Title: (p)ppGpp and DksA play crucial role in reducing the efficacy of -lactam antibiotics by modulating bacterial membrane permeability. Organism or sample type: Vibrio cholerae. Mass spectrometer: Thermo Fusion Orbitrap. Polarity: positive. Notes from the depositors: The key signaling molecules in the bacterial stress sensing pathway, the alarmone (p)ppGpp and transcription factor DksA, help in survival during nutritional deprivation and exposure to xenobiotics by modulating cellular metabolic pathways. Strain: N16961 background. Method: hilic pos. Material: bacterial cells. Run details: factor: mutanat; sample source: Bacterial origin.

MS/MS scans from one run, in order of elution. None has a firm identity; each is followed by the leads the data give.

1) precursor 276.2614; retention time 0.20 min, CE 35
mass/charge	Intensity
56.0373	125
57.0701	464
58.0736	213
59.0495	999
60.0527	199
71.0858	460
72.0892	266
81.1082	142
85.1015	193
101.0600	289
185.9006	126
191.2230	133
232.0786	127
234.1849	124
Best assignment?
Ion C16H35O3+, likely [M+H]+ of C16H34O3; structure open. The selected precursor is its M+1 isotope peak.

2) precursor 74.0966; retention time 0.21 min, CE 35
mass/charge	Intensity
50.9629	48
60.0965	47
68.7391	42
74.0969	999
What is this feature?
Tentative composition C4H12N+. May be an in-source fragment.

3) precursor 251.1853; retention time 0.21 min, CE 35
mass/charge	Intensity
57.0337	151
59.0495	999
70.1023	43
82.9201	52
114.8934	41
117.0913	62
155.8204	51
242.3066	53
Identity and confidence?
[M+H]+ of C12H26O5; a weak lead is Tetrapropylene glycol, CC(O)COC(C)COC(C)COC(C)CO or something close to it. Class: Organooxygen compounds.
Annotated peaks: m/z 57.0337 C3H5O+ (C9H22O4 lost); m/z 59.0495 C3H7O+ (C9H20O4 lost); m/z 117.0913 C6H13O2+ (C6H14O3 lost)
Candidates for C12H26O5 [M+H]+, with the chance of each: Tetrapropylene glycol, CC(O)COC(C)COC(C)COC(C)CO (0.32); CC(O)COCC(C)OC(C)COCC(C)O (0.07); 1-[2-[2-(2-hydroxypropoxy)propoxy]propoxy]propan-2-ol, CC(O)COCC(C)OCC(C)OCC(C)O (0.06); 3-[3-[3-(3-hydroxypropoxy)propoxy]propoxy]propan-1-ol, OCCCOCCCOCCCOCCCO (0.04); other (0.51)

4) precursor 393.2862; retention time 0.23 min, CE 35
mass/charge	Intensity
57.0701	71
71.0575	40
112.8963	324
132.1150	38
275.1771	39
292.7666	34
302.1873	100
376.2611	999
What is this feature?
[M+NH4]+ of C21H33N3O3; a weak lead is CC(C)(C)C(=O)Nc1cc(NC(=O)C(C)(C)C)cc(NC(=O)C(C)(C)C)c1 or something close to it.
Annotated peaks: m/z 57.0701 C4H9+; m/z 376.2611 C21H34N3O3+ (NH3 lost)
Candidates for C21H33N3O3 [M+NH4]+, with the chance of each: CC(C)(C)C(=O)Nc1cc(NC(=O)C(C)(C)C)cc(NC(=O)C(C)(C)C)c1 (0.36); other (0.64)

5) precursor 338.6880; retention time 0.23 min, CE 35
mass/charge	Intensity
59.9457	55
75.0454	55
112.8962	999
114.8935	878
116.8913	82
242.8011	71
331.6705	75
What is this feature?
Reads as inorganic or metal-containing ion. A better scan would help confirm this.

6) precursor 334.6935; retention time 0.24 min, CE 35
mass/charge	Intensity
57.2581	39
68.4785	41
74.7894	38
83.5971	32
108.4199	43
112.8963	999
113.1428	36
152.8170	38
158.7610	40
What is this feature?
Reads as inorganic or metal-containing ion. A better scan would help confirm this.

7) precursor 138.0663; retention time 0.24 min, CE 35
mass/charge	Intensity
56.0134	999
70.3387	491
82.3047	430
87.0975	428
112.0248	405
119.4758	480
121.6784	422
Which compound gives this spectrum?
Ion formula C6H8N3O+; adduct and structure open. Much of the strong signal is not assigned to this ion.

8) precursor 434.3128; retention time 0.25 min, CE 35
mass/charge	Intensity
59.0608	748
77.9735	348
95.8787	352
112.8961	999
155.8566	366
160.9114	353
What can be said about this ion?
Tentative composition C23H40N5O3+. Another ion of the same compound would help confirm this. Much of the strong signal is not assigned to this ion.

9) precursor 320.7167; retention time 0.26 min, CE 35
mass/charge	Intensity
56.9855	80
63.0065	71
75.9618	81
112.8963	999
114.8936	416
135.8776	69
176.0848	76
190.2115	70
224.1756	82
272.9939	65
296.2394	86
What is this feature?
Reads as inorganic or metal-containing ion.

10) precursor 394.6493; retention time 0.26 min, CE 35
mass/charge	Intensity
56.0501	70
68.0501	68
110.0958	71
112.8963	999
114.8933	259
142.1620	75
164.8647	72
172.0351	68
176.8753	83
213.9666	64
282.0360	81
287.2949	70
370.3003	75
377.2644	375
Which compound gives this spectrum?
Reads as inorganic or metal-containing ion. A better scan would help confirm this.

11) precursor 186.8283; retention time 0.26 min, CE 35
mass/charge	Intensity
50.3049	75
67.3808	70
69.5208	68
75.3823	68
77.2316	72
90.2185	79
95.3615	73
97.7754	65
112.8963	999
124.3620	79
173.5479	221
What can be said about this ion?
Reads as inorganic or metal-containing ion. A better scan would help confirm this.

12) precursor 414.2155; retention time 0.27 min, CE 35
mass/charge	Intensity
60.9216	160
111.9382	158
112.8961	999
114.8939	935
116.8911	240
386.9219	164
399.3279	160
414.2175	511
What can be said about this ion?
Tentative composition C21H33KN3O3+. Another ion of the same compound would help confirm this. Much of the strong signal is not assigned to this ion.

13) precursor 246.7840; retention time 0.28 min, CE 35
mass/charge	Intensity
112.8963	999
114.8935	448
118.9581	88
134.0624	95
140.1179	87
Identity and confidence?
Reads as inorganic or metal-containing ion.

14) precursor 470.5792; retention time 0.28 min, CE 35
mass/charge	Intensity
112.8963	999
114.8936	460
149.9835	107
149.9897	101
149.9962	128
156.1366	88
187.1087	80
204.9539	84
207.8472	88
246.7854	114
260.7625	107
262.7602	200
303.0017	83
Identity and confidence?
Reads as inorganic or metal-containing ion.

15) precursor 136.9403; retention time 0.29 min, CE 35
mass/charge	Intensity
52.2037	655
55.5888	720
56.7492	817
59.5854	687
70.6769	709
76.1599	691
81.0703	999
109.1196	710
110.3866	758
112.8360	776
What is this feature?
Reads as inorganic or metal-containing ion. A better scan would help confirm this.

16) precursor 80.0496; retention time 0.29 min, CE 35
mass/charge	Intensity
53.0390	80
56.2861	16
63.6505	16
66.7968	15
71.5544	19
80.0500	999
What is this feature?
Ion formula C5H6N+; adduct and structure open. A better scan would help confirm this.
Annotated peaks: m/z 53.0390 C4H5+ (HCN lost); m/z 80.0500 precursor

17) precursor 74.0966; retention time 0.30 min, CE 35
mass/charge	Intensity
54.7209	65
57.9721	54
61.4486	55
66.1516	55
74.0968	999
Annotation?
Tentative composition C4H12N+. May be an in-source fragment.

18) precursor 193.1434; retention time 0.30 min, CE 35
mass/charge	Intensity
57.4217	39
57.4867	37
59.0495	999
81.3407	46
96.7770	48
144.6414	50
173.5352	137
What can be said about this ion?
Ion C9H21O4+, likely [M+H]+ of C9H20O4; structure open. Class: Organooxygen compounds. A better scan would help confirm this.
Annotated peaks: m/z 59.0495 C3H7O+ (C6H14O3 lost)
Candidates for C9H20O4 [M+H]+, with the chance of each: 2-[2-(2-hydroxypropoxy)propoxy]propan-1-ol, CC(O)COC(C)COC(C)CO (0.12); 3-[3-(3-hydroxypropoxy)propoxy]propan-1-ol, OCCCOCCCOCCCO (0.09); other (0.79)

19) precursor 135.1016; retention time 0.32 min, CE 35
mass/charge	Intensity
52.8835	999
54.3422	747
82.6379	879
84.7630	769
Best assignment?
Ion formula C6H15O3+; adduct and structure open. A better scan would help confirm this. Much of the strong signal is not assigned to this ion.

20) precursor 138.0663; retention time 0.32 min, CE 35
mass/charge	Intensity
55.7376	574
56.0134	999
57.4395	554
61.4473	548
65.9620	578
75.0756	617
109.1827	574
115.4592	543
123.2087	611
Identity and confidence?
Ion formula C6H8N3O+; adduct and structure open. Much of the strong signal is not assigned to this ion.

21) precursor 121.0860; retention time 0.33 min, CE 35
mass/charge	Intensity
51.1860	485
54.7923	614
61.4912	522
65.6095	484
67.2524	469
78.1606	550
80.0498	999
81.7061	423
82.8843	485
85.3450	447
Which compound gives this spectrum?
Ion formula C5H13O3+; adduct and structure open. A better scan would help confirm this. Much of the strong signal is not assigned to this ion.

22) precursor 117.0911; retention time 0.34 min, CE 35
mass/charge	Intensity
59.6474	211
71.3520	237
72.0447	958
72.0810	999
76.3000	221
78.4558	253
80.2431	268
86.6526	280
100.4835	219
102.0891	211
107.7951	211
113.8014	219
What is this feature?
Tentative composition C6H13O2+. May be an in-source fragment. Much of the strong signal is not assigned to this ion.

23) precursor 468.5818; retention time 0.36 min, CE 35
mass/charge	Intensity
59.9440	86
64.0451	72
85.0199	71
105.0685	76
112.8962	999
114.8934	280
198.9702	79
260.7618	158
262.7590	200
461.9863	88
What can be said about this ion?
Reads as inorganic or metal-containing ion.

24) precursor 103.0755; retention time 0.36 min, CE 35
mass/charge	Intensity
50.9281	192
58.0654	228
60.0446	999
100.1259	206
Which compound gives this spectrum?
Ion C5H11O2+, likely [M+H]+ of C5H10O2; structure open. Much of the strong signal is not assigned to this ion.

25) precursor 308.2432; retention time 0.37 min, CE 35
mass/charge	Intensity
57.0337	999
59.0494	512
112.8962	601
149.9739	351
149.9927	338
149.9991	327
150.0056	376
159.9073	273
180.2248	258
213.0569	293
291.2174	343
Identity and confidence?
Tentative composition C15H34NO5+. Much of the strong signal is not assigned to this ion.

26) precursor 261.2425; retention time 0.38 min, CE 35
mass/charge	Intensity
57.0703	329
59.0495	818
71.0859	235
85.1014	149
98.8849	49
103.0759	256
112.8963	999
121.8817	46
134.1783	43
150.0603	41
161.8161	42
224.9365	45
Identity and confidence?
Ion C15H33O3+, likely [M+H]+ of C15H32O3; structure open. Class: Organooxygen compounds.
Annotated peaks: m/z 57.0703 C4H9+; m/z 59.0495 C3H7O+; m/z 71.0859 C5H11+ (C10H22O3 lost); m/z 85.1014 C6H13+ (C9H20O3 lost); m/z 103.0759 C5H11O2+ (C10H22O lost)
Candidates for C15H32O3 [M+H]+, with the chance of each: 1-[2-(2-methoxyethoxy)ethoxy]decane, CCCCCCCCCCOCCOCCOC (0.45); other (0.55)

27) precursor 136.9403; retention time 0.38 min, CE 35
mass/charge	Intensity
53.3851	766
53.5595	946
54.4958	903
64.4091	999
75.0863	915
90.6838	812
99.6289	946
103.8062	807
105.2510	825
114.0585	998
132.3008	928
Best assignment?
Reads as inorganic or metal-containing ion. A better scan would help confirm this.

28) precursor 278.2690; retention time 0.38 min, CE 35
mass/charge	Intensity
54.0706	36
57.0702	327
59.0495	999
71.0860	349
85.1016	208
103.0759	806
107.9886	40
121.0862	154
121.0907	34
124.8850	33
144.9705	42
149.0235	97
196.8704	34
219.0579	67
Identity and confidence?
[M+NH4]+ of C15H32O3; a weak lead is 1-[2-(2-methoxyethoxy)ethoxy]decane, CCCCCCCCCCOCCOCCOC or something close to it. Class: Organooxygen compounds.
Annotated peaks: m/z 57.0702 C4H9+; m/z 59.0495 C3H7O+; m/z 71.0860 C5H11+; m/z 85.1016 C6H13+ (C9H23NO3 lost); m/z 103.0759 C5H11O2+ (C10H25NO lost); m/z 121.0862 C5H13O3+ (C10H23N lost)
Candidates for C15H32O3 [M+NH4]+, with the chance of each: 1-[2-(2-methoxyethoxy)ethoxy]decane, CCCCCCCCCCOCCOCCOC (0.52); 2-(1-decoxypropan-2-yloxy)ethanol, CCCCCCCCCCOCC(C)OCCO (0.04); other (0.44)

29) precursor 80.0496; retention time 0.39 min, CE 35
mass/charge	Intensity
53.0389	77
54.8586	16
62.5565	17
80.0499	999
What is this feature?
Ion formula C5H6N+; adduct and structure open. A better scan would help confirm this.
Annotated peaks: m/z 53.0389 C4H5+ (HCN lost); m/z 80.0499 precursor
